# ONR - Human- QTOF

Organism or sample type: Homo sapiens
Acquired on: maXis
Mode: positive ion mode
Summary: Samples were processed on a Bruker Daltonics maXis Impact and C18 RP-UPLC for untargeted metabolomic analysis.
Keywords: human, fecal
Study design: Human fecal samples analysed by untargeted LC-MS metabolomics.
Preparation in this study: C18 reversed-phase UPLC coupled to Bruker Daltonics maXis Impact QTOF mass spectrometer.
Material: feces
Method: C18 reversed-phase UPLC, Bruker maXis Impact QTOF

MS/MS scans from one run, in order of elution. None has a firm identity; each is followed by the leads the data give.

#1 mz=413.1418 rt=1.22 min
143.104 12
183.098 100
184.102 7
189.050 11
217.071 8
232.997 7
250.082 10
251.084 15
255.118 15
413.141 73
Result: Tentatively COc1cc(CC(O)CO)cc(OC)c1OC1OC(CO)C(O)C(O)C1O or a related isomer (C17H26O10, [M+Na]+). This scan alone may not settle the call. Estimated probability 0.54.
Annotated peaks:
  413.141: C17H26NaO10+ precursor
  217.071: C9H13O6+
  189.050: C9H10NaO3+
  183.098: C8H16NaO3+
  143.104: C8H15O2+
Structure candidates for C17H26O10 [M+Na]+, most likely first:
  COc1cc(CC(O)CO)cc(OC)c1OC1OC(CO)C(O)C(O)C1O (0.54)
  something else (0.46)

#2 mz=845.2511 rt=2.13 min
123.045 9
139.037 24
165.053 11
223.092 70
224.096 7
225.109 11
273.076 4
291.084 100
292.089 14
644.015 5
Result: Best ion formula, uncertain: C40H45O20+. Likely class: Flavonoids. Estimated probability 0.83.
Annotated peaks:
  291.084: C15H15O6+
  225.109: C12H17O4+
  165.053: C9H9O3+
  139.037: C7H7O3+
Structure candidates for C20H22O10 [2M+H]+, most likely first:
  Oc1ccc(C2Oc3cc(OC4OCC(O)C(O)C4O)cc(O)c3CC2O)cc1O (0.30)
  OCC1OC(Oc2cc(O)c3c(c2)OC(c2ccc(O)c(O)c2)C(O)C3)C(O)C1O (0.13)
  something else (0.57)

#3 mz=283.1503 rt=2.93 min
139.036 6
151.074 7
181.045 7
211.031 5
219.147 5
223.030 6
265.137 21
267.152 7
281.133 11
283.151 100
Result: Best ion formula, uncertain: C13H24NaO5+. This scan alone may not settle the call. Estimated probability 0.67.
Annotated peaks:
  283.151: C13H24NaO5+ precursor
  265.137: C13H22NaO4+ loss of H2O
  181.045: C7H10NaO4+
  151.074: C9H11O2+
  139.036: C5H8NaO3+

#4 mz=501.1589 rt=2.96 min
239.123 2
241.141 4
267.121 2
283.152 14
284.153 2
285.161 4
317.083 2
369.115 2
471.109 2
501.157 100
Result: Ion C20H30NaO13+, likely [M+Na]+ of C20H30O13; structure open. This scan alone may not settle the call. Estimated probability 0.86.
Annotated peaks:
  501.157: C20H30NaO13+ precursor
  471.109: C18H24NaO13+ loss of C2H6
  267.121: C14H19O5+
  239.123: C11H20NaO4+

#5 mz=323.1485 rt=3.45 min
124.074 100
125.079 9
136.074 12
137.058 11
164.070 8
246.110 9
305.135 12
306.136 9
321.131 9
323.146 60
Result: Best ion formula, uncertain: C15H24NaO6+. This scan alone may not settle the call. Much of the strong signal is not assigned to this ion.

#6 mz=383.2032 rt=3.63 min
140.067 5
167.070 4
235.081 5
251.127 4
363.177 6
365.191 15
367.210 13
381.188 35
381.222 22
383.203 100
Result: Losses from the precursor: H2O to 365.191.

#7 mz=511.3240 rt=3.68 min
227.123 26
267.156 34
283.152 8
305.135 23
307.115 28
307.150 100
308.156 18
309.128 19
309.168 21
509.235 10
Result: The ion is C26H48NaO8+. This scan alone may not settle the call. Estimated probability 0.96.
Annotated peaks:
  309.168: C15H26NaO5+
  309.128: C14H22NaO6+
  307.150: C15H24NaO5+
  227.123: C10H20NaO4+
Structure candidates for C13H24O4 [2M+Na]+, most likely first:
  Brassylic acid, O=C(O)CCCCCCCCCCCC(=O)O (0.30)
  something else (0.70)

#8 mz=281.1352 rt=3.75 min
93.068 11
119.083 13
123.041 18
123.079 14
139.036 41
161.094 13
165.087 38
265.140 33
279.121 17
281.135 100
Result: Losses from the precursor: C6H10O5 to 119.083.

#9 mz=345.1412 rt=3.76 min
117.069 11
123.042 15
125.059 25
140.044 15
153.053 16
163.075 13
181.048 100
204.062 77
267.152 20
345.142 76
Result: Fragments with one fitting formula: 117.069 C9H9+. Tentative formulas, best first: C10H25N4O7S+ 0.15.

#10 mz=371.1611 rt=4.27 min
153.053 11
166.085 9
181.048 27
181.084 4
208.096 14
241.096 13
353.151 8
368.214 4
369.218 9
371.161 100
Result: Tentative formulas, best first: C15H28N2NaO5S+ 0.14.

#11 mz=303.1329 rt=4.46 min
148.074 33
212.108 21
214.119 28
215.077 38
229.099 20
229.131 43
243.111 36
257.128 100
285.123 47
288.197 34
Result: Ion C16H19N2O4+, likely [M+H]+ of C16H18N2O4; structure open. Estimated probability 0.77.
Annotated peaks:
  285.123: C16H17N2O3+ loss of H2O
  257.128: C15H17N2O2+ loss of CH2O2
  243.111: C14H15N2O2+ loss of C2H4O2
  229.131: C14H17N2O+ loss of C2H2O3
  214.119: C14H16NO+ loss of C2H3NO3
  148.074: C9H10NO+

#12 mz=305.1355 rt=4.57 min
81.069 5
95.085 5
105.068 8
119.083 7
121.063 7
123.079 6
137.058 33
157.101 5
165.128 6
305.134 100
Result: Best ion formula, uncertain: C15H22NaO5+. Estimated probability 0.54.
Annotated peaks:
  305.134: C15H22NaO5+ precursor
  157.101: C12H13+
  95.085: C7H11+
  81.069: C6H9+

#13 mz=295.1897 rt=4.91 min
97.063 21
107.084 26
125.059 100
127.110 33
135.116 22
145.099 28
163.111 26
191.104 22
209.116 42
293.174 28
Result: Best ion formula, uncertain: C17H27O4+. Estimated probability 0.67.
Annotated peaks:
  209.116: C12H17O3+ loss of C5H10O
  191.104: C12H15O2+
  163.111: C11H15O+
  145.099: C11H13+
  135.116: C10H15+
  127.110: C8H15O+
  125.059: C7H9O2+
  107.084: C8H11+
  97.063: C6H9O+

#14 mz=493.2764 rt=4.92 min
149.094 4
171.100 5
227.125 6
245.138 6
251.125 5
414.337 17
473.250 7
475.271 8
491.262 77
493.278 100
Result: Tentative formulas, best first: C27H41O8+ 0.16; C25H42NaO8+ 0.09.

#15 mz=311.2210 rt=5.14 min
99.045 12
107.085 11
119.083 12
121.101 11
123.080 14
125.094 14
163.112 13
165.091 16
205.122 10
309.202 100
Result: Best ion formula, uncertain: C18H31O4+.

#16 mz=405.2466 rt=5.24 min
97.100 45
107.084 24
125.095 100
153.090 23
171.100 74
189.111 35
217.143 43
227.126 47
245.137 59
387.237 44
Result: Best ion formula, uncertain: C20H37O8+.
Annotated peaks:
  387.237: C20H35O7+ loss of H2O
  245.137: C12H21O5+
  227.126: C12H19O4+
  217.143: C11H21O4+
  189.111: C9H17O4+
  171.100: C9H15O3+
  153.090: C9H13O2+
  125.095: C8H13O+
  107.084: C8H11+
  97.100: C7H13+

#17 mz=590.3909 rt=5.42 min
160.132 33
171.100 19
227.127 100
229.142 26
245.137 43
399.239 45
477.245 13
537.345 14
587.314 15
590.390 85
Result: No annotation.

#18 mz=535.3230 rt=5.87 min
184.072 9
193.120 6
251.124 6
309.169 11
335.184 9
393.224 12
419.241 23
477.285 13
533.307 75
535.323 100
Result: Tentative formulas, best first: C30H47O8+ 0.49; C28H48NaO8+ 0.11.

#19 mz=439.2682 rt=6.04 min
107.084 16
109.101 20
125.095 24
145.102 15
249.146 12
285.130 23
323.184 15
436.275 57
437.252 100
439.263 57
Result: Best ion formula, uncertain: C22H40NaO7+. Another ion of the same compound would help confirm this. Estimated probability 0.70.
Annotated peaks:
  439.263: C22H40NaO7+ precursor
  249.146: C13H22NaO3+
  145.102: C11H13+
  125.095: C8H13O+
  109.101: C8H13+
  107.084: C8H11+

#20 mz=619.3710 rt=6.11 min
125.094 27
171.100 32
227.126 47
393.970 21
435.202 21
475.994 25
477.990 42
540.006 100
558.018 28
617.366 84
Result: Unassigned.

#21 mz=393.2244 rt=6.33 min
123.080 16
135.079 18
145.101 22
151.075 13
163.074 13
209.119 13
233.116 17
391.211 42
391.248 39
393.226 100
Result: Fragments with one fitting formula: 145.101 C11H13+.

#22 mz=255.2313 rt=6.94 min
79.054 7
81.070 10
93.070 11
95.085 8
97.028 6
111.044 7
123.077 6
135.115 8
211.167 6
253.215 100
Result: The ion is C16H31O2+.

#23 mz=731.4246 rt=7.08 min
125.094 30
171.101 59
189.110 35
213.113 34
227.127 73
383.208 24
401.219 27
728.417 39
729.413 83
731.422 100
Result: No annotation.

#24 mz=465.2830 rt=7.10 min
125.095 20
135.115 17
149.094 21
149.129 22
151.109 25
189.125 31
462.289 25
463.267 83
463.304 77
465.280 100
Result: Best ion formula, uncertain: C26H41O7+. This scan alone may not settle the call. Estimated probability 0.80.
Annotated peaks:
  465.280: C26H41O7+ precursor
  189.125: C13H17O+
  151.109: C10H15O+
  149.094: C10H13O+
  135.115: C10H15+
  125.095: C8H13O+

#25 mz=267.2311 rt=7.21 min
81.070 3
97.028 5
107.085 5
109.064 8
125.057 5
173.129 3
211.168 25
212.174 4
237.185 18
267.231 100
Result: Ion C17H31O2+, likely [M+H]+ of C17H30O2; structure open. Estimated probability 0.73.
Annotated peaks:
  267.231: C17H31O2+ precursor
  237.185: C15H25O2+ loss of C2H6
  211.168: C13H23O2+ loss of C4H8
  109.064: C7H9O+
  107.085: C8H11+
  97.028: C5H5O2+
  81.070: C6H9+

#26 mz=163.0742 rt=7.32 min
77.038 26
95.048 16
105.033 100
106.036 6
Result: Best ion formula, uncertain: C10H11O2+. This scan alone may not settle the call. Estimated probability 0.71.
Annotated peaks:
  105.033: C7H5O+ loss of C3H6O
  95.048: C6H7O+ loss of C4H4O
  77.038: C6H5+ loss of C4H6O2
Structure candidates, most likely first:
  Benzoylacetone, CC(=O)CC(=O)c1ccccc1 as [M+H]+ (0.22)
  2-hydroxypropyl benzoate, CC(O)COC(=O)c1ccccc1 as [M+H-H2O]+ (0.03)
  something else (0.75)

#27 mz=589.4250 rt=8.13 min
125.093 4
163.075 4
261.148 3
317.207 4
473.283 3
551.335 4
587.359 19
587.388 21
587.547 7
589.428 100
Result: Unknown.

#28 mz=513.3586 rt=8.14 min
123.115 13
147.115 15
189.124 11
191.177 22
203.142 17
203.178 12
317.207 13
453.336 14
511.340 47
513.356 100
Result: Best ion formula, uncertain: C32H49O5+. Likely class: Prenol lipids. Estimated probability 0.84.
Annotated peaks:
  513.356: C32H49O5+ precursor
  453.336: C30H45O3+ loss of C2H4O2
  317.207: C20H29O3+
  203.178: C15H23+
  203.142: C14H19O+
  191.177: C14H23+
  147.115: C11H15+
  123.115: C9H15+

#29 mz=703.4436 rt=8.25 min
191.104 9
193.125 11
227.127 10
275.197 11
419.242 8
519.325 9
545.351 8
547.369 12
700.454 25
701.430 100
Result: Tentative formulas, best first: C37H69O8P2+ 0.10.

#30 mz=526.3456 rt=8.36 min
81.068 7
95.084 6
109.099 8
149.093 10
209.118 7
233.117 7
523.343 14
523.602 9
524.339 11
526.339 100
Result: Unknown.

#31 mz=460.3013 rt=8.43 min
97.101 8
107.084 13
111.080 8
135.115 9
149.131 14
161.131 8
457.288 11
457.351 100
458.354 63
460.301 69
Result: Fragments with one fitting formula: 97.101 C7H13+.

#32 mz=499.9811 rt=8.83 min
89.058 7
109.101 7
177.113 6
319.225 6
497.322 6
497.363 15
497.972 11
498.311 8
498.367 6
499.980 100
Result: Fragments with one fitting formula: 109.101 C8H13+, 89.058 C4H9O2+. Often a marker: 89.058 (polyethylene glycol unit); isomers are possible.

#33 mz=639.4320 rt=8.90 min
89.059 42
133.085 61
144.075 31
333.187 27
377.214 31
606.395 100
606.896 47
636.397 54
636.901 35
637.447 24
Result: Fragments with one fitting formula: 89.059 C4H9O2+. Often a marker: 89.059 (polyethylene glycol unit); isomers are possible.

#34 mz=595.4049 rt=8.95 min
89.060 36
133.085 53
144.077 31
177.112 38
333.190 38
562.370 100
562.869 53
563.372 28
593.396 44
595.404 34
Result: Fragments with one fitting formula: 89.060 C4H9O2+. Often a marker: 89.060 (polyethylene glycol unit); isomers are possible.
